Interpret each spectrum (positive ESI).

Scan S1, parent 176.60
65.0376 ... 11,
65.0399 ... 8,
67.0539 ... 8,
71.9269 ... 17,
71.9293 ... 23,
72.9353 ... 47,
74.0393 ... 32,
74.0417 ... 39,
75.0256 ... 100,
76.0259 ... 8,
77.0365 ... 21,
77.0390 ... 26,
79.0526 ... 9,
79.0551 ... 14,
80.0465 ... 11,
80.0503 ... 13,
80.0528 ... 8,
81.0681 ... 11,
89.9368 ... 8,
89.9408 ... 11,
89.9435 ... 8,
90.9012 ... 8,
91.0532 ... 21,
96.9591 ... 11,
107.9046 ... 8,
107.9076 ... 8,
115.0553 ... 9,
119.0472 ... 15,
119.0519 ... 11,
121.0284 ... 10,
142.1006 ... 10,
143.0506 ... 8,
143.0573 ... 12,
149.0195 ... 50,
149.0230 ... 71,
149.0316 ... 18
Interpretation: No annotation. Observed at 3.9 min.

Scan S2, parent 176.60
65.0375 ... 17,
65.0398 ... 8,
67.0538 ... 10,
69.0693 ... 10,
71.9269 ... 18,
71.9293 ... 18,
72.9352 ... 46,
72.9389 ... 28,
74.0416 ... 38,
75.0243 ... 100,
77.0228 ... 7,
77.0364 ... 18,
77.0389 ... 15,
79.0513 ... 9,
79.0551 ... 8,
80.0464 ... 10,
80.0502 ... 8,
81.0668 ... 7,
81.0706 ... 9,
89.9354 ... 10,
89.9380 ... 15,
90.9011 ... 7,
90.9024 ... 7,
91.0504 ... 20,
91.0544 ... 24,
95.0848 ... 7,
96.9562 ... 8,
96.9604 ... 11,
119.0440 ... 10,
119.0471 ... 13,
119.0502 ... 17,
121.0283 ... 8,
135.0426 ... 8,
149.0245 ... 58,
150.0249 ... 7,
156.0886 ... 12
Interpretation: Not annotated. Observed at 4.0 min.

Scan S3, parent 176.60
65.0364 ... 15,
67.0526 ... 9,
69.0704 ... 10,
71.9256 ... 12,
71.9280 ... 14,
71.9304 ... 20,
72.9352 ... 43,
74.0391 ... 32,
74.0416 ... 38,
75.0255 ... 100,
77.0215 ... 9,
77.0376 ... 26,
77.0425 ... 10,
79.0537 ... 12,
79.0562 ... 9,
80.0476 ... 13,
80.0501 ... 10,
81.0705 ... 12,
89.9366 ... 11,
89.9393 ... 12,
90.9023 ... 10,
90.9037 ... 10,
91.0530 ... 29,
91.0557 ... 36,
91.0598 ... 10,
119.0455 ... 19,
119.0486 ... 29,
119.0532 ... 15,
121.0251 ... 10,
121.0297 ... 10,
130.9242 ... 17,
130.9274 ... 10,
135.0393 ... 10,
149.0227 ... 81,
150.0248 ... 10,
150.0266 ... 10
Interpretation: No confident match or formula. Observed at 3.8 min.

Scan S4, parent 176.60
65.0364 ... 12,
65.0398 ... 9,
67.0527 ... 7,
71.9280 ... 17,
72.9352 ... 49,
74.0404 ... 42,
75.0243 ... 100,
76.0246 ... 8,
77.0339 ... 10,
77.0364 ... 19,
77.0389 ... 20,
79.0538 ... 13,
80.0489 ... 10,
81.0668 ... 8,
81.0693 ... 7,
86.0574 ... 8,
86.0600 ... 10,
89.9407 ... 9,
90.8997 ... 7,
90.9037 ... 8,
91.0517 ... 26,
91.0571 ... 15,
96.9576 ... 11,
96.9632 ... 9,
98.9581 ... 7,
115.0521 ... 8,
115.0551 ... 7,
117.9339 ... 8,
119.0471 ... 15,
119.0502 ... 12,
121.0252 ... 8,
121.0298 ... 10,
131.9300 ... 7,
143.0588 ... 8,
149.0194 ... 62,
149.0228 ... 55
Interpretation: Unknown. Observed at 3.9 min.

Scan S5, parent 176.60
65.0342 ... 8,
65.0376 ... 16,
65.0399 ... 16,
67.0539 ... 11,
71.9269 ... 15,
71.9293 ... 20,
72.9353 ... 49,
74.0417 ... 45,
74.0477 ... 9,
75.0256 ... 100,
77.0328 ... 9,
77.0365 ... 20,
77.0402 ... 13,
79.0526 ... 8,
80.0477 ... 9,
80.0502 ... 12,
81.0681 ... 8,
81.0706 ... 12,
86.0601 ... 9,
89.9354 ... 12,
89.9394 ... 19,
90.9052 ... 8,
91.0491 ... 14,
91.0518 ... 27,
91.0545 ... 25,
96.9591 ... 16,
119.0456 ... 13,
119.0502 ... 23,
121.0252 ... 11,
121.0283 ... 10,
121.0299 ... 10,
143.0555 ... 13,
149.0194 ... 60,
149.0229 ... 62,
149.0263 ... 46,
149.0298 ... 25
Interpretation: No annotation. Observed at 3.9 min.

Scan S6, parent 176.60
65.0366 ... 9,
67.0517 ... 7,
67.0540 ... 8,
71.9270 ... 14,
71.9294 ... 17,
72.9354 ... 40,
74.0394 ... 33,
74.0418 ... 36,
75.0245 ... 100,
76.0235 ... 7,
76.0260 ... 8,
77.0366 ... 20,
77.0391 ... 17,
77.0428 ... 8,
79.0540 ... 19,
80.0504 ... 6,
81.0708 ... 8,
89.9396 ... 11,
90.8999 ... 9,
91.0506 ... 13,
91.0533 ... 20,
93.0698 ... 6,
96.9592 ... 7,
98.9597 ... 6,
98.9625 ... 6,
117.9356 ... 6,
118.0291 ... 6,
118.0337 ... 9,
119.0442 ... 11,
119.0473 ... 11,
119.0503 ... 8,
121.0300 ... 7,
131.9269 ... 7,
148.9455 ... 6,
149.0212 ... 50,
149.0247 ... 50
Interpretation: Not annotated. Observed at 4.1 min.

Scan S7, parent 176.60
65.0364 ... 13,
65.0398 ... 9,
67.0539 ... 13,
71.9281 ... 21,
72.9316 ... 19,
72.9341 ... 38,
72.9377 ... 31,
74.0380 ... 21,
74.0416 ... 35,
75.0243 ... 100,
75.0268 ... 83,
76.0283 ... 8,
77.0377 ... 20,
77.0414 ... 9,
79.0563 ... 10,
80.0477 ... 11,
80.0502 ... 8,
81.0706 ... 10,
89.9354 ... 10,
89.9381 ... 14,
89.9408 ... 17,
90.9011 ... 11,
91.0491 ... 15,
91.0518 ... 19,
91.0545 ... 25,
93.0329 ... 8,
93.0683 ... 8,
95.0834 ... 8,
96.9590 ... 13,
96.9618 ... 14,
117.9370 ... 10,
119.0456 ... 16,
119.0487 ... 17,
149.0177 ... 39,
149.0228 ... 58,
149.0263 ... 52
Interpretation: No confident match or formula. Observed at 4.0 min.

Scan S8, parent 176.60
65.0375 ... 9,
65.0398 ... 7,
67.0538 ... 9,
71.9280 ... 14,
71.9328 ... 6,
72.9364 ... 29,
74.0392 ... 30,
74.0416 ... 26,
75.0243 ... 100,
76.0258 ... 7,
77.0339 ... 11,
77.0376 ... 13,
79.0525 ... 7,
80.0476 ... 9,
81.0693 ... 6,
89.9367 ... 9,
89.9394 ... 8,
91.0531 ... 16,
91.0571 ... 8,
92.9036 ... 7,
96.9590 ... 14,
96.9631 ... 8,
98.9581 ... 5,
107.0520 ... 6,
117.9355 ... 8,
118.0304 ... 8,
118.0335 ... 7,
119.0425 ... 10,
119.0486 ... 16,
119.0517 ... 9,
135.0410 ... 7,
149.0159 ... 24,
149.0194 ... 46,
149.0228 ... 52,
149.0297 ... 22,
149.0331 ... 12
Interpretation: No confident match or formula. Observed at 4.0 min.

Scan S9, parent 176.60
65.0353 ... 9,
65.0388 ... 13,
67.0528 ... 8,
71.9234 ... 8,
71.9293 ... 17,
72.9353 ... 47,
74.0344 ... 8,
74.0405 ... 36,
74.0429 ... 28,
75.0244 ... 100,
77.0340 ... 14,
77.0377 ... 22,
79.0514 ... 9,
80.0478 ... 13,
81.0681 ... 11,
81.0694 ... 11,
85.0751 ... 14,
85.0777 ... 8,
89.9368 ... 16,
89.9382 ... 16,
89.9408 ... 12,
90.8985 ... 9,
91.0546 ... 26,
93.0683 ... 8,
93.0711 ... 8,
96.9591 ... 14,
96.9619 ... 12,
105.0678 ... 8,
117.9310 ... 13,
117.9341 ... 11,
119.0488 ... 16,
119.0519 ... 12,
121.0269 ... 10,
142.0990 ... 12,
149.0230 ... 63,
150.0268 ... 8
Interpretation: Unknown. Observed at 3.9 min.

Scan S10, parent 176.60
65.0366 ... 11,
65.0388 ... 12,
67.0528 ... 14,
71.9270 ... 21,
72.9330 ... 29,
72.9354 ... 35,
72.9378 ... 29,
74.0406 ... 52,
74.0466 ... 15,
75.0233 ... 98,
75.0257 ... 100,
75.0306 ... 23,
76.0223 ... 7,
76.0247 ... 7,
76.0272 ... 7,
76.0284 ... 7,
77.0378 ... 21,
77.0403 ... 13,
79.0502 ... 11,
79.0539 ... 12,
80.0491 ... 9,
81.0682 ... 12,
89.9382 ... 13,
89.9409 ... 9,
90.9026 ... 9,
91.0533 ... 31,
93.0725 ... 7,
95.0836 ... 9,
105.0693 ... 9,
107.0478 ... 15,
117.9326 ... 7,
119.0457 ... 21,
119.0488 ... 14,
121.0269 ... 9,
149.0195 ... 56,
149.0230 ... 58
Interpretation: Unassigned. Observed at 4.1 min.

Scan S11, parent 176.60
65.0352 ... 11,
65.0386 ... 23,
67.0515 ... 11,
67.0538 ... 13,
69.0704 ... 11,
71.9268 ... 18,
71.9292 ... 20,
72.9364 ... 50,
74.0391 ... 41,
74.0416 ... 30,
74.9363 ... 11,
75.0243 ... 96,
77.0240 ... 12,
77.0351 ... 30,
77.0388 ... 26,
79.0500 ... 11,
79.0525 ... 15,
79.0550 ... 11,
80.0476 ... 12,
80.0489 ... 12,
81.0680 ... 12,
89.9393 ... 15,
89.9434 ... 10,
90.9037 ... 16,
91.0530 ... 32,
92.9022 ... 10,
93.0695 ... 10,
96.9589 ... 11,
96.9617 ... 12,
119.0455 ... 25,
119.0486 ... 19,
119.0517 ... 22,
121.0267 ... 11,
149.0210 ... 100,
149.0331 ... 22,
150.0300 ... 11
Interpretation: No confident match or formula. Observed at 3.8 min.

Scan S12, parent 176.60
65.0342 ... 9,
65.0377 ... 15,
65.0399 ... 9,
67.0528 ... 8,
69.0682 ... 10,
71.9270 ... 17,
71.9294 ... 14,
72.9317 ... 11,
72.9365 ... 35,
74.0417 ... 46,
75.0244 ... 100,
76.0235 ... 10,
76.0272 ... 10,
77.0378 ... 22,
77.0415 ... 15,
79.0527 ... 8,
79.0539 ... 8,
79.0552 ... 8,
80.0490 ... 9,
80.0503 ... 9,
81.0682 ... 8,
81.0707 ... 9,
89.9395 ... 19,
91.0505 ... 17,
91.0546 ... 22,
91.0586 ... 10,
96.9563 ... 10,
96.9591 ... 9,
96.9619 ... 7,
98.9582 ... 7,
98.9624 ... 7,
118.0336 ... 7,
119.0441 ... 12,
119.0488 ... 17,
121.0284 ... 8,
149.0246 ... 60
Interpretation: Not annotated. Observed at 4.0 min.

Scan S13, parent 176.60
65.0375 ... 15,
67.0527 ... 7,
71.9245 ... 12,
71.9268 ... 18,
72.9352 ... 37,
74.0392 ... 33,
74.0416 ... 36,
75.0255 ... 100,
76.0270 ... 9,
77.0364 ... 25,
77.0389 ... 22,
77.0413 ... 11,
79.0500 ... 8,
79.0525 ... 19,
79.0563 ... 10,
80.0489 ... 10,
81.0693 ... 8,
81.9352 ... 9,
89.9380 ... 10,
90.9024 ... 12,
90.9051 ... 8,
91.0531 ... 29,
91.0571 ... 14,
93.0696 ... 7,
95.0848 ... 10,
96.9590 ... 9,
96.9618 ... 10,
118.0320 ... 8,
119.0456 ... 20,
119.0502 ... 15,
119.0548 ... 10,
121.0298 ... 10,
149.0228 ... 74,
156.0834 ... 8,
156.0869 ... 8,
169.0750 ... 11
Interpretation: Not annotated. Observed at 4.0 min.

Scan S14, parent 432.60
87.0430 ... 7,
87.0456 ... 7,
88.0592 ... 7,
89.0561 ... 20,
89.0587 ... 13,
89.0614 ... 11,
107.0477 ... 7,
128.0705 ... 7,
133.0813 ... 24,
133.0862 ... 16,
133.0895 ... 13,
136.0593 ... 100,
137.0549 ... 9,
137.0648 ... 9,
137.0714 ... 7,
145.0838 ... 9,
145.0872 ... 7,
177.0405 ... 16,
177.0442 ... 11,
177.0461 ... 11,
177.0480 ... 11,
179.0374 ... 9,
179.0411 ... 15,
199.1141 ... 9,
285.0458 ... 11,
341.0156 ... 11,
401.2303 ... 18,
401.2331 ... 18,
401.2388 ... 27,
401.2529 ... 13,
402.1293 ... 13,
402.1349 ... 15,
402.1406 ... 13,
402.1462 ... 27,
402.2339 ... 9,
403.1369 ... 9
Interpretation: By mass alone: 137.0714 C7H9N2O+, 133.0862 C6H13O3+, 128.0705 C6H10NO2+. Often a marker: 133.0862 (polyethylene glycol unit); isomers are possible. Observed at 3.9 min.

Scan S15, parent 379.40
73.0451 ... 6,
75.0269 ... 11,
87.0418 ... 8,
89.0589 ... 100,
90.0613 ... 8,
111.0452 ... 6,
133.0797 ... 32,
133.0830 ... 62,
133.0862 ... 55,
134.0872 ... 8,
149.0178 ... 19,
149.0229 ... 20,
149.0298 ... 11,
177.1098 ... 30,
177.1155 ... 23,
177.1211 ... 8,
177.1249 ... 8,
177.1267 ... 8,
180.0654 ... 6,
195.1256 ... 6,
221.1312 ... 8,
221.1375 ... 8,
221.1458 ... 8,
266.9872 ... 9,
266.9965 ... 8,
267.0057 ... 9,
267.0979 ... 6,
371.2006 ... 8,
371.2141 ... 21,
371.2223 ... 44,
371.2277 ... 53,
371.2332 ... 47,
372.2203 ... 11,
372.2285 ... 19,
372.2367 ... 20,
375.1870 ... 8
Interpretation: Likely siloxane background ion. This scan alone may not settle the call. Observed at 4.1 min.

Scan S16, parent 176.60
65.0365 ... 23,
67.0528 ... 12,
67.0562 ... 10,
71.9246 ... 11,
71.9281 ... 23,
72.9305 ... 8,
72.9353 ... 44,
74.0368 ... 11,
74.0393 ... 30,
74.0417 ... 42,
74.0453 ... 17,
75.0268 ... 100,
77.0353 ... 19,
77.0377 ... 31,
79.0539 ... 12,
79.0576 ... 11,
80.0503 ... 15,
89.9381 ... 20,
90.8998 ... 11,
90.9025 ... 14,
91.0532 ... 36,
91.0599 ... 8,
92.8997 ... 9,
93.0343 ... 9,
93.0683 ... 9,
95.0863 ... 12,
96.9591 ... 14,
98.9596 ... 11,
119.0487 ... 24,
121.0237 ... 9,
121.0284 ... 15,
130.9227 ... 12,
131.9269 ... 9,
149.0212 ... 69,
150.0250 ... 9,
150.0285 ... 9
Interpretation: Not annotated. Observed at 3.8 min.

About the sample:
Organism listed for the study: Water
Material: river water passive sampler extract
Method: in-house method, reversed-phase LC-HRMS
Accession: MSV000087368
